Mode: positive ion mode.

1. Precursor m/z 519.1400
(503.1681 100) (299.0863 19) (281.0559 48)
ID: Likely siloxane background ion. This scan alone may not settle the call. Confidence 0.93. Retention time: 3321 s.

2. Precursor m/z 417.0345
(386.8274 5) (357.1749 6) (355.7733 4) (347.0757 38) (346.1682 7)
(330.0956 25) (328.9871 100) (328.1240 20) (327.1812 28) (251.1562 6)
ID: Likely inorganic or metal-containing ion. This scan alone may not settle the call. Confidence 0.78. Retention time: 3323 s.

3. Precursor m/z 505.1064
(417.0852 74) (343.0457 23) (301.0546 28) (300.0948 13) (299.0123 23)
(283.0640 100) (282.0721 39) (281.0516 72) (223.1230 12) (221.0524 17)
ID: Likely siloxane background ion. This scan alone may not settle the call. Confidence 0.93. Retention time: 3323 s.

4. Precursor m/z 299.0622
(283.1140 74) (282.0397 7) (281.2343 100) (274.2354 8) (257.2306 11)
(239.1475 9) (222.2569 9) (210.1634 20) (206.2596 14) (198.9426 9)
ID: Best ion formula, uncertain: C12H16N2O3PS+. This scan alone may not settle the call. Some main peaks are unassigned, so the spectrum may be mixed. Retention time: 3324 s.

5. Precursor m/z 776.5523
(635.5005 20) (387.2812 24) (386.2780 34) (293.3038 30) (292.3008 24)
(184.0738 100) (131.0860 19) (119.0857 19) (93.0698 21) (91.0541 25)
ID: Fragments with one fitting formula: 131.0860 C10H11+, 119.0857 C9H11+, 93.0698 C7H9+, 91.0541 C7H7+. Commonly read as 91.0541 (benzyl or tropylium), though other structures fit. Retention time: 3328 s.

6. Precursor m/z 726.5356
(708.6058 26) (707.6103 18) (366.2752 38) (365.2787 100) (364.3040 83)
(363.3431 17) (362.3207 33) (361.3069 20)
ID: Best ion formula, uncertain: C41H75NO7P+. What was isolated is the M+2 isotope of that ion. Retention time: 3335 s.

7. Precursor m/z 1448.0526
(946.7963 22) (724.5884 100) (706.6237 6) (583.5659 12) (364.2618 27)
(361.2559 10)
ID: Ion formula C82H149N2O14P2+; adduct and structure open. This ion alone may not settle the call. Some main peaks are unassigned, so the spectrum may be mixed. Retention time: 3340 s.

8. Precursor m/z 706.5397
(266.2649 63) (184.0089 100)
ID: Best ion formula, uncertain: C38H77NO8P+. This scan alone may not settle the call. Retention time: 3344 s.

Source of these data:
Organism or sample type: Homo sapiens
MS platform: LTQ Orbitrap Velos
Study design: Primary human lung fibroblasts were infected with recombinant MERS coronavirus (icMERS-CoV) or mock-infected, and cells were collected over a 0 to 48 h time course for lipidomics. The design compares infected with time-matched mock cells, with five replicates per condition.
Run details: material: primary lung fibroblasts; treatment: mock infection (no virus); method: lipidomics LC-MS/MS, positive mode, HSS T3, LTQ Orbitrap Velos; time: 48 h
Study: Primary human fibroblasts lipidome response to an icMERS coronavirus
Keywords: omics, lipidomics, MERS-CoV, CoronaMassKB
